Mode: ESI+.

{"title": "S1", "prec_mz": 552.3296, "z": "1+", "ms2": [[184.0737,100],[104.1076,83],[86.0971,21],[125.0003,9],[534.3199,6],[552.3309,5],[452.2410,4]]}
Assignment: A weak lead: LPC 18:2;O2, C26H50NO9P, [M+H]+. Confidence 0.91. Observed at 6.7 min.
Peaks:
- m/z 86.0971 C5H12N+
- m/z 104.1076 C5H14NO+
- m/z 125.0003 C2H6O4P+
- m/z 184.0737 C5H15NO4P+
- m/z 452.2410 C20H39NO8P+
- m/z 534.3199 C26H49NO8P+ loss of H2O
- m/z 552.3309 C26H51NO9P+ precursor

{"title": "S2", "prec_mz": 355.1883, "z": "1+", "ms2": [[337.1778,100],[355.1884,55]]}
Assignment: C20H28NaO4+; most likely C20H28O4 as [M+Na]+. No structure assigned. This scan alone may not settle the call. Confidence 0.90. Observed at 6.7 min.
Peaks:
- m/z 337.1778 C20H26NaO3+ loss of H2O
- m/z 355.1884 C20H28NaO4+ precursor

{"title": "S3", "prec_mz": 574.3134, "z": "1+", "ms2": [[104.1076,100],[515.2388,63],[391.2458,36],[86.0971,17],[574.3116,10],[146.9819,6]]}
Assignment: A weak lead: LPC 18:2;O2, C26H50NO9P, [M+Na]+. Confidence 0.80. Observed at 6.6 min.
Peaks:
- m/z 86.0971 C5H12N+
- m/z 104.1076 C5H14NO+
- m/z 146.9819 C2H5NaO4P+
- m/z 391.2458 C21H36NaO5+
- m/z 515.2388 C23H41NaO9P+ loss of C3H9N
- m/z 574.3116 C26H50NNaO9P+ precursor

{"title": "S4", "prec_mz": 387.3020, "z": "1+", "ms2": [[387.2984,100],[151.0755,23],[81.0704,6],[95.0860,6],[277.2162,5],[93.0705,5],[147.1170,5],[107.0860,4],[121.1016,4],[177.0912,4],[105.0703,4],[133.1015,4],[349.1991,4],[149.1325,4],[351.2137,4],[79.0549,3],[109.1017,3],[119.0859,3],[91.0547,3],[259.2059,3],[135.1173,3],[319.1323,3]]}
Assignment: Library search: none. Candidate ion formulas, none certain: C24H39N2O2+ (91% of fragment height). Low-mass fragments fit 149.1325 C11H17+, 147.1170 C11H15+, 135.1173 C10H15+, 133.1015 C10H13+, 121.1016 C9H13+, 119.0859 C9H11+, 109.1017 C8H13+, 107.0860 C8H11+, 105.0703 C8H9+, 95.0860 C7H11+, 93.0705 C7H9+, 91.0547 C7H7+, 81.0704 C6H9+, 79.0549 C6H7+. Observed at 7.3 min.

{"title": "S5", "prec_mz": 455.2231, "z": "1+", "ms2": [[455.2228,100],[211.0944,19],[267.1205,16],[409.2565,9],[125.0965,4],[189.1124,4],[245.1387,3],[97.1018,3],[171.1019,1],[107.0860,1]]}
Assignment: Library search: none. No confident formula. Low-mass fragments fit 125.0965 C8H13O+, 107.0860 C8H11+, 97.1018 C7H13+. Observed at 6.7 min.

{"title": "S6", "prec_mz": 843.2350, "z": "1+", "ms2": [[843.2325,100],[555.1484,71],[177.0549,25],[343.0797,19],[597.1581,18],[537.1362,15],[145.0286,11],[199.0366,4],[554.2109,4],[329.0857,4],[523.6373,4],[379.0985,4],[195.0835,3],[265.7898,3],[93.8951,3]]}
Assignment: Tentatively COc1cc(C=CC(=O)OCC2OC(COC(C)=O)(OC3OC(COC(C)=O)C(O)C(O)C3OC(C)=O)C(OC(=O)C=Cc3ccc(O)c(OC)c3)C2O)ccc1O or a related isomer (C38H44O20, [M+Na]+). Likely class: Carboxylic acids and derivatives. Confidence 0.52. Observed at 6.6 min.
Peaks:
- m/z 145.0286 C9H5O2+
- m/z 177.0549 C10H9O3+
- m/z 199.0366 C10H8NaO3+
- m/z 329.0857 C12H18NaO9+
- m/z 343.0797 C16H16NaO7+
- m/z 379.0985 C25H15O4+
- m/z 537.1362 C26H26NaO11+
- m/z 597.1581 C28H30NaO13+
- m/z 843.2325 C38H44NaO20+ precursor
Possible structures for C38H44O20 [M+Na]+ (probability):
- 0.30 Smiglaside C (Not validated), COc1cc(C=CC(=O)OCC2OC(CO)(OC3OC(COC(C)=O)C(OC(C)=O)C(O)C3OC(C)=O)C(OC(=O)C=Cc3ccc(O)c(OC)c3)C2O)ccc1O
- 0.20 COc1cc(C=CC(=O)OCC2OC(COC(C)=O)(OC3OC(COC(C)=O)C(O)C(O)C3OC(C)=O)C(OC(=O)C=Cc3ccc(O)c(OC)c3)C2O)ccc1O
- 0.50 other

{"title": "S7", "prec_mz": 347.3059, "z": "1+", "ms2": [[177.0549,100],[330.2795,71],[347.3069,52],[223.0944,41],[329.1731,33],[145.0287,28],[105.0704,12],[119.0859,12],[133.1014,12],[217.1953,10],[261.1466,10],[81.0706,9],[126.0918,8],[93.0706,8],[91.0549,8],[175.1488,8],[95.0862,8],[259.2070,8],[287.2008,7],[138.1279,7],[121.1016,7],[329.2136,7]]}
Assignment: Tentative composition C22H39N2O+. Observed at 7.3 min.

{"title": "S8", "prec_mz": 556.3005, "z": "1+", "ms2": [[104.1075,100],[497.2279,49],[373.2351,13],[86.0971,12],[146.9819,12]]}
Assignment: C26H48NNaO8P+; most likely C26H48NO8P as [M+Na]+. No structure assigned. Likely class: Glycerophospholipids. Confidence 0.82. Observed at 7.1 min.
Peaks:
- m/z 86.0971 C5H12N+
- m/z 104.1075 C5H14NO+
- m/z 146.9819 C2H5NaO4P+
- m/z 497.2279 C23H39NaO8P+ loss of C3H9N
Possible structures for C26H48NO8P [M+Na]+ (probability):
- 0.12 CCCCCc1oc(CCCCCCC(=O)OCC(O)COP(=O)([O-])OCC[N+](C)(C)C)c(C)c1C (in silico)
- 0.05 CCCCCc1oc(CCCCCCC(=O)OC(CO)COP(=O)([O-])OCC[N+](C)(C)C)c(C)c1C (in silico)
- 0.83 other

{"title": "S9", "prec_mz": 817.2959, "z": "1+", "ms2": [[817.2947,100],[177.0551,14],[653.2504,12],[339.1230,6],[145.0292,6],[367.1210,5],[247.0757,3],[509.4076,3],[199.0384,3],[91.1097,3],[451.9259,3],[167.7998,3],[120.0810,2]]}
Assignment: Tentative composition C44H46N2NaO12+. This ion alone may not settle the call. Confidence 0.69. Observed at 6.7 min.
Peaks:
- m/z 120.0810 C8H10N+
- m/z 145.0292 C9H5O2+
- m/z 177.0551 C10H9O3+
- m/z 247.0757 C17H11O2+
- m/z 339.1230 C20H19O5+
- m/z 817.2947 C44H46N2NaO12+ precursor

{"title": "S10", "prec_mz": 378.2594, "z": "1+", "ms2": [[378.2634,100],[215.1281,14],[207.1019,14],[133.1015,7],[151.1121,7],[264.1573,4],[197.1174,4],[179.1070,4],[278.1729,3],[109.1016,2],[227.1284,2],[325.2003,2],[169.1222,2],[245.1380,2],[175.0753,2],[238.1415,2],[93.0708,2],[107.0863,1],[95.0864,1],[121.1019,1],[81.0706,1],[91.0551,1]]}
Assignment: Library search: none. Candidate ion formulas, none certain: C17H36N3O6+ (96% of fragment height). Low-mass fragments fit 151.1121 C10H15O+, 133.1015 C10H13+, 121.1019 C9H13+, 109.1016 C8H13+, 107.0863 C8H11+, 95.0864 C7H11+, 93.0708 C7H9+, 91.0551 C7H7+, 81.0706 C6H9+. Observed at 7.2 min.

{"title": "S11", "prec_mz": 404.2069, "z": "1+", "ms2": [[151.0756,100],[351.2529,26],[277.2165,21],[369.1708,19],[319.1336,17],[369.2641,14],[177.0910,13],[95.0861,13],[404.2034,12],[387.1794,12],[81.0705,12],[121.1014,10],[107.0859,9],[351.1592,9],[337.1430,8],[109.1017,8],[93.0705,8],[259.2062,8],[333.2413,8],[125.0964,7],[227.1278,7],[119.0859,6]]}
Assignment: Tentatively Arctigenin methyl ether, COc1ccc(CC2COC(=O)C2Cc2ccc(OC)c(OC)c2)cc1OC (C22H26O6, [M+NH4]+). Confidence 0.67. Observed at 7.3 min.
Peaks:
- m/z 81.0705 C6H9+
- m/z 93.0705 C7H9+
- m/z 95.0861 C7H11+
- m/z 107.0859 C8H11+
- m/z 109.1017 C8H13+
- m/z 119.0859 C9H11+
- m/z 121.1014 C9H13+
- m/z 125.0964 C8H13O+
- m/z 151.0756 C9H11O2+
- m/z 177.0910 C11H13O2+
- m/z 227.1278 C12H19O4+
- m/z 259.2062 C18H27O+
- m/z 319.1336 C21H19O3+ loss of CH11NO3
- m/z 337.1430 C21H21O4+ loss of CH9NO2
- m/z 351.1592 C22H23O4+ loss of 2 H2O + NH3
- m/z 369.1708 C22H25O5+ loss of H2O + NH3
- m/z 387.1794 C22H27O6+ loss of NH3
- m/z 404.2034 C22H30NO6+ precursor
Possible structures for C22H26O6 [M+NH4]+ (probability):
- 0.67 Arctigenin methyl ether, COc1ccc(CC2COC(=O)C2Cc2ccc(OC)c(OC)c2)cc1OC
- 0.06 CCOc1cc(CC2C(=O)OCC2Cc2ccc(OC)c(OC)c2)ccc1O
- 0.27 other

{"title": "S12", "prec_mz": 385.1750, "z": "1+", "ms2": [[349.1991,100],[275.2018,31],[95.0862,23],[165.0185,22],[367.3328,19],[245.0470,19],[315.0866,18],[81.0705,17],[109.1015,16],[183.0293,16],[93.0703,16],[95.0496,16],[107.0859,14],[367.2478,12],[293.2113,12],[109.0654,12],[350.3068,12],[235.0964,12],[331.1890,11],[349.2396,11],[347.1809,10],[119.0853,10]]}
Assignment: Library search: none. No confident formula. Neutral losses: HCl to 349.1991. Low-mass fragments fit 119.0853 C9H11+, 109.1015 C8H13+, 109.0654 C7H9O+, 107.0859 C8H11+, 95.0862 C7H11+, 95.0496 C6H7O+, 93.0703 C7H9+, 81.0705 C6H9+. Observed at 7.0 min.

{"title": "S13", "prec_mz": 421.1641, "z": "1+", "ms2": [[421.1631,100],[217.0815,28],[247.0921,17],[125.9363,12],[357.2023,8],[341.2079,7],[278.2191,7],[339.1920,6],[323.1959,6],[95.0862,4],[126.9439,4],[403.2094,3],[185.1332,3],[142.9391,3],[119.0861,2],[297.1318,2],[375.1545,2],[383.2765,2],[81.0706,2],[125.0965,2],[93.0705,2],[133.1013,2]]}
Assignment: Tentative composition C20H34ClO3S2+. Confidence 0.57. Observed at 6.8 min.
Peaks:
- m/z 81.0706 C6H9+
- m/z 93.0705 C7H9+
- m/z 95.0862 C7H11+
- m/z 119.0861 C9H11+
- m/z 125.0965 C8H13O+
- m/z 126.9439 C2H4ClS2+
- m/z 133.1013 C10H13+
- m/z 142.9391 C2H4ClOS2+
- m/z 185.1332 C14H17+
- m/z 217.0815 C11H18ClS+
- m/z 247.0921 C12H20ClOS+
- m/z 339.1920 C20H32ClS+ loss of H2O3S
- m/z 341.2079 C20H34ClS+ loss of SO3
- m/z 357.2023 C20H34ClOS+ loss of O2S
- m/z 421.1631 C20H34ClO3S2+ precursor

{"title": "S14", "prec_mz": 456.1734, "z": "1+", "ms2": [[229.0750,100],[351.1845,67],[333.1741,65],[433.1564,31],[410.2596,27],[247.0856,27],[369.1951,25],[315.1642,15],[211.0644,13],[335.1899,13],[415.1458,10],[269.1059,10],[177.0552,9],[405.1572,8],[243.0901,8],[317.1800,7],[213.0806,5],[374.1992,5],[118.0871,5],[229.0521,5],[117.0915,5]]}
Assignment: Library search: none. Candidate ion formulas, none certain: C18H34NO8S2+ (87% of fragment height). Low-mass fragments fit 118.0871 C5H12NO2+. Observed at 6.8 min.

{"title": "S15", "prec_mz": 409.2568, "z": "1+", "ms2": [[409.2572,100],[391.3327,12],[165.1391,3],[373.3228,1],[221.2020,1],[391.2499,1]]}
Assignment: Tentative composition C21H38NaO6+. This ion alone may not settle the call. Observed at 7.1 min.

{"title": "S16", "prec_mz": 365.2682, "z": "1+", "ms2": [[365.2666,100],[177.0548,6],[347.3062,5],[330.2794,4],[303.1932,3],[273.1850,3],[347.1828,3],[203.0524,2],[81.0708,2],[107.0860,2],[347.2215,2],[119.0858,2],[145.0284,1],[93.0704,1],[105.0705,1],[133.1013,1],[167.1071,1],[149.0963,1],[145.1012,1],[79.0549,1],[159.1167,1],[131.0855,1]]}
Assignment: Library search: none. No confident formula. Low-mass fragments fit 159.1167 C12H15+, 145.1012 C11H13+, 133.1013 C10H13+, 131.0855 C10H11+, 119.0858 C9H11+, 107.0860 C8H11+, 105.0705 C8H9+, 93.0704 C7H9+, 81.0708 C6H9+, 79.0549 C6H7+. Observed at 6.6 min.

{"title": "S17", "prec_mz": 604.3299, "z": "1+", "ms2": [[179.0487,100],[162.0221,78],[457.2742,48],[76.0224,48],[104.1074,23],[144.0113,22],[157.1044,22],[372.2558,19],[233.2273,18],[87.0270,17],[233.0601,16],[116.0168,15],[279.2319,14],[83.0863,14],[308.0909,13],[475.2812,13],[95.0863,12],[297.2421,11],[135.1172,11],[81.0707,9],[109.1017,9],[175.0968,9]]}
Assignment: C28H50N3O9S+; most likely C28H49N3O9S as [M+H]+. No structure assigned. Likely class: Carboxylic acids and derivatives. Confidence 0.75. Observed at 7.2 min.
Peaks:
- m/z 76.0224 C2H6NS+
- m/z 81.0707 C6H9+
- m/z 83.0863 C6H11+
- m/z 87.0270 C4H7S+
- m/z 95.0863 C7H11+
- m/z 104.1074 C5H14NO+
- m/z 109.1017 C8H13+
- m/z 116.0168 C4H6NOS+
- m/z 135.1172 C10H15+
- m/z 144.0113 C5H6NO2S+
- m/z 157.1044 C9H17S+
- m/z 162.0221 C5H8NO3S+
- m/z 175.0968 C8H15O4+
- m/z 233.2273 C17H29+
- m/z 279.2319 C18H31O2+
- m/z 457.2742 C23H41N2O5S+
- m/z 475.2812 C26H39N2O6+

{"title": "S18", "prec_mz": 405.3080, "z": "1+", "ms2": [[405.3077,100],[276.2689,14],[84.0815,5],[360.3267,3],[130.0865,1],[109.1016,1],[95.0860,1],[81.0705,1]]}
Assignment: Tentative composition C22H42N2NaO3+. This ion alone may not settle the call. Confidence 0.77. Observed at 6.7 min.
Peaks:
- m/z 81.0705 C6H9+
- m/z 84.0815 C5H10N+
- m/z 95.0860 C7H11+
- m/z 109.1016 C8H13+
- m/z 130.0865 C6H12NO2+
- m/z 276.2689 C19H34N+
- m/z 405.3077 C22H42N2NaO3+ precursor

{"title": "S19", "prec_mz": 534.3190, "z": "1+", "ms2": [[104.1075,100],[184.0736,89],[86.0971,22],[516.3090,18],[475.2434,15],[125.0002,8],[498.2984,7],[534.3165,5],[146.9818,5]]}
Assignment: Probably PC 18:2, C26H48NO8P, as [M+H]+. Confidence 0.87. Observed at 7.0 min.
Peaks:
- m/z 86.0971 C5H12N+
- m/z 104.1075 C5H14NO+
- m/z 125.0002 C2H6O4P+
- m/z 184.0736 C5H15NO4P+
- m/z 498.2984 C26H45NO6P+ loss of 2 H2O
- m/z 516.3090 C26H47NO7P+ loss of H2O
- m/z 534.3165 C26H49NO8P+ precursor

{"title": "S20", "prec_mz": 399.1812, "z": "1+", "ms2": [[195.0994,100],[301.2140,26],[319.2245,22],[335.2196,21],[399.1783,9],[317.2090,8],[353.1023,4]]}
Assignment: C18H32NaO6S+; most likely C18H32O6S as [M+Na]+. No structure assigned. This ion alone may not settle the call. Confidence 0.85. Observed at 6.8 min.
Peaks:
- m/z 195.0994 C9H16NaO3+
- m/z 301.2140 C18H30NaO2+ loss of H2O4S
- m/z 317.2090 C18H30NaO3+ loss of H2O3S
- m/z 319.2245 C18H32NaO3+ loss of SO3
- m/z 335.2196 C18H32NaO4+ loss of O2S
- m/z 399.1783 C18H32NaO6S+ precursor

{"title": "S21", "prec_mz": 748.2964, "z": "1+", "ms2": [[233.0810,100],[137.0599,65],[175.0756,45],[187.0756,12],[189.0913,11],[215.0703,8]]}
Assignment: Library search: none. Candidate ion formulas, none certain: C40H46NO13+ (100% of fragment height). Observed at 6.9 min.

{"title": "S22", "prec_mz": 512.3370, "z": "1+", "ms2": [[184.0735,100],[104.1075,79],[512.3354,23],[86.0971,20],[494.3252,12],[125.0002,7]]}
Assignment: A weak lead: LPC 16:0;O, C24H50NO8P, [M+H]+. Confidence 0.99. Observed at 7.0 min.
Peaks:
- m/z 86.0971 C5H12N+
- m/z 104.1075 C5H14NO+
- m/z 125.0002 C2H6O4P+
- m/z 184.0735 C5H15NO4P+
- m/z 494.3252 C24H49NO7P+ loss of H2O
- m/z 512.3354 C24H51NO8P+ precursor

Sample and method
Species: Mus musculus
Acquired on: Q Exactive
Preparation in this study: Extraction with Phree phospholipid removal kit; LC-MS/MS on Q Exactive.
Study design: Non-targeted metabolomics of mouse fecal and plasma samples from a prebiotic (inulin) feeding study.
Sample metadata: treatment: inulin prebiotic; extract: Phree phospholipid removal kit
Study: Plasma and Fecal Samples
Accession: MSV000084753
